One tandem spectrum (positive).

spec = Spectrum(title="S1", parentMz=227.1752, Mz=[227.175, 100.111, 209.165, 151.042, 210.164, 104.911, 129.058, 222.918, 131.008, 101.115, 206.038, 182.150, 178.132, 184.969, 188.892, 105.033, 129.945, 112.073, 151.073, 208.078, 119.969, 211.259, 210.981, 100.083, 190.107, 149.056, 199.179, 100.920, 148.971, 161.971, 211.175, 177.143, 225.084], i=[999, 240, 121, 54, 32, 23, 21, 20, 20, 18, 18, 17, 16, 16, 16, 15, 14, 14, 13, 12, 12, 12, 12, 11, 11, 11, 11, 10, 10, 10, 8, 8, 8], assignment=["C12H23N2O2+ precursor", "C6H14N+", "C12H21N2O+ (loss of H2O)", "", "", "", "", "", "", "", "", "", "", "", "", "C7H5O+", "", "", "", "", "", "", "", "", "", "", "C11H23N2O+ (loss of CO)", "", "", "", "", "", ""])
Result: C12H23N2O2+; most likely C12H22N2O2 as [M+H]+. No structure assigned. (p = 0.73). RT 2.1 min.

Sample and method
Study organism: Homo sapiens
Acquired on: maXis
Preparation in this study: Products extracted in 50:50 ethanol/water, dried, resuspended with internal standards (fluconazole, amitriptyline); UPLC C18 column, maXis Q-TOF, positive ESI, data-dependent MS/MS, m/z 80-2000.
Run details: method: UPLC-Q-TOF maXis positive mode; material: personal beauty product
Dataset: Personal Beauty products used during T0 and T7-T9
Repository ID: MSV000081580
